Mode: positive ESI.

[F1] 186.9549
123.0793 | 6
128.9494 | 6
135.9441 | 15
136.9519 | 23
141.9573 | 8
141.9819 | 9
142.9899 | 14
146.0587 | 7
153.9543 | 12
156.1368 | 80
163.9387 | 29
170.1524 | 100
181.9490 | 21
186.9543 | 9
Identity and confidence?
Reads as inorganic or metal-containing ion. This scan alone may not settle the call. Estimated probability 0.78. Eluted at 164 s.

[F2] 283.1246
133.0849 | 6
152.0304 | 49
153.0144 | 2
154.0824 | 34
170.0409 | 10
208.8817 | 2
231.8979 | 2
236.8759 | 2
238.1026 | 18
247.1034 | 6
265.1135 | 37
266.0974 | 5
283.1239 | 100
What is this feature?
Tentatively gamma-Glutamylleucine, CC(C)CC(NC(=O)CCC(N)C(=O)O)C(=O)O or a related isomer (C11H20N2O5, [M+Na]+). Estimated probability 0.53. Eluted at 139 s.
Fragment ions: 133.0849: C6H13O3+; 152.0304: C5H7NNaO3+; 154.0824: C6H13NNaO2+; 170.0409: C5H9NNaO4+; 238.1026: C10H17NNaO4+ (loss of CH3NO); 265.1135: C11H18N2NaO4+ (loss of H2O); 266.0974: C11H17NNaO5+ (loss of NH3); 283.1239: precursor
Ranked candidates for C11H20N2O5 [M+Na]+: gamma-Glutamylleucine, CC(C)CC(NC(=O)CCC(N)C(=O)O)C(=O)O: 0.14; gamma-Glu-Ile, CCC(C)C(NC(=O)CCC(N)C(=O)O)C(=O)O: 0.05; something else: 0.81

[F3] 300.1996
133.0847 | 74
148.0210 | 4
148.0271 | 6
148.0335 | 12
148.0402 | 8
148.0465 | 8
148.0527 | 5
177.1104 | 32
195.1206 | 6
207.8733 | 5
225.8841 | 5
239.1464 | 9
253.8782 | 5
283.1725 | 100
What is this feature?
Tentatively Hexaethylene glycol, OCCOCCOCCOCCOCCOCCO (C12H26O7, [M+NH4]+). Estimated probability 0.56. Eluted at 138 s.
Fragment ions: 133.0847: C6H13O3+; 195.1206: C8H19O5+; 239.1464: C10H23O6+ (loss of C2H7NO); 283.1725: C12H27O7+ (loss of NH3)
Ranked candidates for C12H26O7 [M+NH4]+: Hexaethylene glycol, OCCOCCOCCOCCOCCOCCO: 0.56; something else: 0.44

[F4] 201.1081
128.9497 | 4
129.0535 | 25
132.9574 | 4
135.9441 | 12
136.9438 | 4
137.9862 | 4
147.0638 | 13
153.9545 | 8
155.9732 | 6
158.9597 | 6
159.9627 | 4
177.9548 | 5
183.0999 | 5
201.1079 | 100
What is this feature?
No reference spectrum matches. No confident formula. Small ions: 129.0535 C6H9O3+. Eluted at 145 s.

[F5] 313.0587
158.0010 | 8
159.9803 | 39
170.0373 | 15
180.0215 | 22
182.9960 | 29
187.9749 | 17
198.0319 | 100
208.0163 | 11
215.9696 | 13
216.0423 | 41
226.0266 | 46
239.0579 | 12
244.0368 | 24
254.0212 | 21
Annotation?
Probably not a sample metabolite as such: iron adduct ion, FeC12H19NO5+. Estimated probability 0.90. Eluted at 140 s.

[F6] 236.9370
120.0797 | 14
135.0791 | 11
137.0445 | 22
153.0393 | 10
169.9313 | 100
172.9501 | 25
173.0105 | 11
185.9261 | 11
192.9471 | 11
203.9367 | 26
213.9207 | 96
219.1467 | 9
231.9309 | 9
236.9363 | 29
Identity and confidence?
Reads as inorganic or metal-containing ion. Estimated probability 0.80. Eluted at 145 s.

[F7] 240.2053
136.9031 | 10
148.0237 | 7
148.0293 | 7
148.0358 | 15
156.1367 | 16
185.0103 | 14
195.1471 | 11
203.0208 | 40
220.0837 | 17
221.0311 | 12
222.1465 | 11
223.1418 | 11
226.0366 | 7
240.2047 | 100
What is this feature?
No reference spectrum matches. No confident formula. Mass differences fit C2H7N to 195.1471. Small ions: 156.1367 C9H18NO+. Eluted at 152 s.

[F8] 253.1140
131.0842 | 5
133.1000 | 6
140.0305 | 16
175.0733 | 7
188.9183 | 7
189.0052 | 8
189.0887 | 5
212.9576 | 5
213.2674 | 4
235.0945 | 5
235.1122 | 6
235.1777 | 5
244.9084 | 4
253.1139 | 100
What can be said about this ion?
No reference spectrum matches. No confident formula. Eluted at 176 s.

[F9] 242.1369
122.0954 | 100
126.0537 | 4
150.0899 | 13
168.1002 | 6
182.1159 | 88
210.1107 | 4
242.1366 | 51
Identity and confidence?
Tentatively C=C(C)C1CNC(C(=O)OC)C1CC(=O)OC (C12H19NO4, [M+H]+). Estimated probability 0.61. Eluted at 176 s.
Fragment ions: 122.0954: C8H12N+; 150.0899: C9H12NO+ (loss of C3H8O3); 168.1002: C9H14NO2+ (loss of C3H6O2); 182.1159: C10H16NO2+ (loss of C2H4O2); 242.1366: precursor
Ranked candidates for C12H19NO4 [M+H]+: C=C(C)C1CNC(C(=O)OC)C1CC(=O)OC: 0.61; something else: 0.39

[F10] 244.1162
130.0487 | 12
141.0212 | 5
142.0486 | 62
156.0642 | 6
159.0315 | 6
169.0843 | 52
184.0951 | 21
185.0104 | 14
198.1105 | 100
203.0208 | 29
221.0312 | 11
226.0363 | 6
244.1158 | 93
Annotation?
Likely formula C11H17NO5 ([M+H]+, ion C11H18NO5+). Class: Carboxylic acids and derivatives. Estimated probability 0.73. Eluted at 139 s.
Fragment ions: 130.0487: C5H8NO3+; 142.0486: C6H8NO3+; 156.0642: C7H10NO3+ (loss of C4H8O2); 169.0843: C9H13O3+ (loss of C2H5NO2); 184.0951: C9H14NO3+ (loss of C2H4O2); 198.1105: C10H16NO3+ (loss of CH2O2); 244.1158: precursor
Ranked candidates: CC(C)CC(C(=O)O)N1C(=O)CCC1C(=O)O as [M+H]+ (in silico): 0.08; CC(C)CC(C(=O)O)N1CC(C(=O)O)CC1=O as [M+H]+: 0.06; Leucinopine, CC(C)CC(NC(CCC(=O)O)C(=O)O)C(=O)O as [M+H-H2O]+: 0.05; something else: 0.81

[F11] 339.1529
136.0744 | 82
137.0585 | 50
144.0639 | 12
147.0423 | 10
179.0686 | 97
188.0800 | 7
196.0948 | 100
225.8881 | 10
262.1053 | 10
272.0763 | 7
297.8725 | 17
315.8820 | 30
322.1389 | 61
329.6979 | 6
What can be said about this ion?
Tentatively COC(=O)C(N)CCC(=O)NC(Cc1ccc(O)cc1)C(=O)OC (C16H22N2O6, [M+H]+). Estimated probability 0.69. Eluted at 164 s.
Fragment ions: 136.0744: C8H10NO+; 137.0585: C8H9O2+; 144.0639: C6H10NO3+; 147.0423: C9H7O2+; 179.0686: C10H11O3+; 196.0948: C10H14NO3+; 262.1053: C14H16NO4+ (loss of C2H7NO2)
Ranked candidates for C16H22N2O6 [M+H]+: COC(=O)C(N)CCC(=O)NC(Cc1ccc(O)cc1)C(=O)OC: 0.69; something else: 0.31

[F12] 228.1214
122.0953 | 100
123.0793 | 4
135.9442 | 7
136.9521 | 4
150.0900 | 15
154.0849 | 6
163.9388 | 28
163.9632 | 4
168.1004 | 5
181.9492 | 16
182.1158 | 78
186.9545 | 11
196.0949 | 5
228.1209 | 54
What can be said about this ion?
Likely formula C11H17NO4 ([M+H]+, ion C11H18NO4+). Estimated probability 0.81. Eluted at 145 s.
Fragment ions: 122.0953: C8H12N+; 123.0793: C8H11O+; 150.0900: C9H12NO+ (loss of C2H6O3); 154.0849: C8H12NO2+ (loss of C3H6O2); 168.1004: C9H14NO2+ (loss of C2H4O2); 182.1158: C10H16NO2+ (loss of CH2O2); 196.0949: C10H14NO3+ (loss of CH4O); 228.1209: precursor

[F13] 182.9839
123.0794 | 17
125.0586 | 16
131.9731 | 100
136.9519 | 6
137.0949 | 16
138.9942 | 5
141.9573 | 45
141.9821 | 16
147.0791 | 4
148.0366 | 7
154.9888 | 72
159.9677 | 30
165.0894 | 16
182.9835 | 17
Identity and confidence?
Reads as inorganic or metal-containing ion. Estimated probability 0.80. Eluted at 179 s.

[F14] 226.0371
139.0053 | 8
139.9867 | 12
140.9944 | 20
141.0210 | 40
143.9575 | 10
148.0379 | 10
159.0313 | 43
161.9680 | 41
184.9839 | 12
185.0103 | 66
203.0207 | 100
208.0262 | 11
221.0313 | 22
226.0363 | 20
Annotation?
Probably not a sample metabolite as such: calcium adduct ion, CaC8H12NO4+. Estimated probability 0.88. Eluted at 165 s.

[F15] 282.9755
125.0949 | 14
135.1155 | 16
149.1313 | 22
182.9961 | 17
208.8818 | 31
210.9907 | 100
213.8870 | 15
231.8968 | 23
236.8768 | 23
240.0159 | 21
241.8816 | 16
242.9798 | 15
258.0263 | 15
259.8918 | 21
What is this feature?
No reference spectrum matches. No confident formula. Eluted at 149 s.

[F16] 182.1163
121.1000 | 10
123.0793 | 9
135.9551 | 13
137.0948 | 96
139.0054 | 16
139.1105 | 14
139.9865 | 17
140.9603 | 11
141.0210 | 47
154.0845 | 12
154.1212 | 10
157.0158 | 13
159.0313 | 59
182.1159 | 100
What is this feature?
Likely formula C10H15NO2 ([M+H]+, ion C10H16NO2+). Eluted at 166 s.

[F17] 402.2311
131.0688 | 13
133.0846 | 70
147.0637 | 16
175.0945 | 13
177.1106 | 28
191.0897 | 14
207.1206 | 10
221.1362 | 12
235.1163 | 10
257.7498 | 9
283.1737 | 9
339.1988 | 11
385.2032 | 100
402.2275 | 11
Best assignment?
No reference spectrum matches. Candidate ion formulas, none certain: C16H36NO10+ (score 0.47, explains 67%). Mass differences fit NH3 to 385.2032. Small ions: 147.0637 C6H11O4+, 133.0846 C6H13O3+, 131.0688 C6H11O3+. Eluted at 175 s.

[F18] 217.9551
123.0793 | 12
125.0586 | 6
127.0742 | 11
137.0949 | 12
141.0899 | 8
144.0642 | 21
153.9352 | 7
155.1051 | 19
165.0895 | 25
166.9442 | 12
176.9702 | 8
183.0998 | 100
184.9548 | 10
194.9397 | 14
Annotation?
Reads as inorganic or metal-containing ion. This scan alone may not settle the call. Estimated probability 0.78. Eluted at 155 s.

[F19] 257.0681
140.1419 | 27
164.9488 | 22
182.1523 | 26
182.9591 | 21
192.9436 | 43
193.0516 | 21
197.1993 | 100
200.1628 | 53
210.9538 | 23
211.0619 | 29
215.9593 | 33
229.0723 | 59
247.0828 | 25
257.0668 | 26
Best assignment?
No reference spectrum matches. No confident formula. Mass differences fit CO to 229.0723, CH2O2 to 211.0619, CH2O2 + H2O to 193.0516. Eluted at 141 s.

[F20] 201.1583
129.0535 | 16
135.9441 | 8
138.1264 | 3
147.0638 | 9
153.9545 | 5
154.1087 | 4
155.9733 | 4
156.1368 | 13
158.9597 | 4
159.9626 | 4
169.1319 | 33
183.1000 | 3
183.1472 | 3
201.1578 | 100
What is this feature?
Likely formula C10H20N2O2 ([M+H]+, ion C10H21N2O2+). Estimated probability 0.86. Eluted at 178 s.
Fragment ions: 138.1264: C9H16N+ (loss of CH5NO2); 156.1368: C9H18NO+ (loss of CH3NO); 169.1319: C9H17N2O+ (loss of CH4O); 183.1472: C10H19N2O+ (loss of H2O); 201.1578: precursor

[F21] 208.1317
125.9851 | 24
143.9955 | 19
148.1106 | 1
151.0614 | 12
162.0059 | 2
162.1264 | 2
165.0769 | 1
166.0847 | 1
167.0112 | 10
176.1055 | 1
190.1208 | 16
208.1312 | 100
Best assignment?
Composition C12H18NO2+; not identified further. Eluted at 163 s.

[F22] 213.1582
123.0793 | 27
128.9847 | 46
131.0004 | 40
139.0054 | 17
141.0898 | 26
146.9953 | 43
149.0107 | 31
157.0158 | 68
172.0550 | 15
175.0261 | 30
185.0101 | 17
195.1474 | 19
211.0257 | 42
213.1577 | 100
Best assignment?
Ion formula probably C11H21N2O2+. Some main peaks are unassigned, so the spectrum may be mixed. Eluted at 143 s.

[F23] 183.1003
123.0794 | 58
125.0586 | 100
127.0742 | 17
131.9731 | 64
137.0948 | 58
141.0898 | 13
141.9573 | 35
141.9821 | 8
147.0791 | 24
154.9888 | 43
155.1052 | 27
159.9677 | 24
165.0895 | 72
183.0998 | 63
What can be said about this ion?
Likely formula C10H14O3 ([M+H]+, ion C10H15O3+). Estimated probability 0.84. Eluted at 159 s.
Fragment ions: 123.0794: C8H11O+ (loss of C2H4O2); 125.0586: C7H9O2+ (loss of C3H6O); 127.0742: C7H11O2+ (loss of C3H4O); 137.0948: C9H13O+ (loss of CH2O2); 141.0898: C8H13O2+ (loss of C2H2O); 147.0791: C10H11O+ (loss of 2 H2O); 155.1052: C9H15O2+ (loss of CO); 165.0895: C10H13O2+ (loss of H2O); 183.0998: precursor

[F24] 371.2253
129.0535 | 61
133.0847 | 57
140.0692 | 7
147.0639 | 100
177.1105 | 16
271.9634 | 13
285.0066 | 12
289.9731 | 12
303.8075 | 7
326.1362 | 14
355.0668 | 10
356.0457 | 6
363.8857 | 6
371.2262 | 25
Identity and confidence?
[M+H]+ of C16H34O9; probably Octaethylene glycol, OCCOCCOCCOCCOCCOCCOCCOCCO or a near isomer. This scan alone may not settle the call. Estimated probability 0.79. Eluted at 170 s.
Fragment ions: 129.0535: C6H9O3+; 133.0847: C6H13O3+; 147.0639: C6H11O4+; 177.1105: C8H17O4+; 371.2262: precursor
Ranked candidates for C16H34O9 [M+H]+: Octaethylene glycol, OCCOCCOCCOCCOCCOCCOCCOCCO: 0.48; something else: 0.52

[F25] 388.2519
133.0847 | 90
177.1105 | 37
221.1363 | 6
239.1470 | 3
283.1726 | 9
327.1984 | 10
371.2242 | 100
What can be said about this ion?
[M+NH4]+ of C16H34O9, probably Octaethylene glycol, OCCOCCOCCOCCOCCOCCOCCOCCO. Class: Organooxygen compounds. Estimated probability 0.86. Eluted at 168 s.
Fragment ions: 133.0847: C6H13O3+ (*CCOCCOCCO); 177.1105: C8H17O4+ (*CCOCCOCCOCCO); 283.1726: C12H27O7+ (*OCCOCCOCCOCCOCCOCCO); 327.1984: C14H31O8+ (*OCCOCCOCCOCCOCCOCCOCCO); 371.2242: C16H35O9+ (loss of NH3)
Ranked candidates for C16H34O9 [M+NH4]+: Octaethylene glycol, OCCOCCOCCOCCOCCOCCOCCOCCO: 0.86; something else: 0.14

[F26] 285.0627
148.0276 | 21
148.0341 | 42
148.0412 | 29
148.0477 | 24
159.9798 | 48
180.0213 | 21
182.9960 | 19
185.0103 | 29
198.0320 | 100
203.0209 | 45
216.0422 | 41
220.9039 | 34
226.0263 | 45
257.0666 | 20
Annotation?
Reads as metal adduct ion. Estimated probability 0.51. Eluted at 141 s.

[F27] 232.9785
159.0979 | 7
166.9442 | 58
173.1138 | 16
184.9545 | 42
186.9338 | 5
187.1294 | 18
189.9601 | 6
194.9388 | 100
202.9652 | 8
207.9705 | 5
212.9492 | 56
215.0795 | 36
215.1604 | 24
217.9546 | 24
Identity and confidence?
Reads as inorganic or metal-containing ion. Estimated probability 0.80. Eluted at 159 s.

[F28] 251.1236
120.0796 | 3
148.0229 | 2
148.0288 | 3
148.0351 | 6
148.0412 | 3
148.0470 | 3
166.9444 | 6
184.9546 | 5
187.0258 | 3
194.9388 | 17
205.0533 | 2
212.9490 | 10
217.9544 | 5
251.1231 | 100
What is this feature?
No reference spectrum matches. No confident formula. Small ions: 120.0796 C8H10N+. Eluted at 172 s.

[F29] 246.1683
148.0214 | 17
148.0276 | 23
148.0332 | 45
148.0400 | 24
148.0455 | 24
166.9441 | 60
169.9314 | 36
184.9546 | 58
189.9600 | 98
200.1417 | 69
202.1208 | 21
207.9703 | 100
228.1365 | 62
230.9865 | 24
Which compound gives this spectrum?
Ion formula probably C12H24NO4+. This scan alone may not settle the call. Eluted at 161 s.

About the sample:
MS platform: Orbitrap Fusion
Preparation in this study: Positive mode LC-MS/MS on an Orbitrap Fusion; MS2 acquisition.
Method: positive mode, MS2, Orbitrap Fusion
Title: DOM Interlab-LCMS 2021 - lab20
Tags: Marine DOM, algal extracts, interlab study
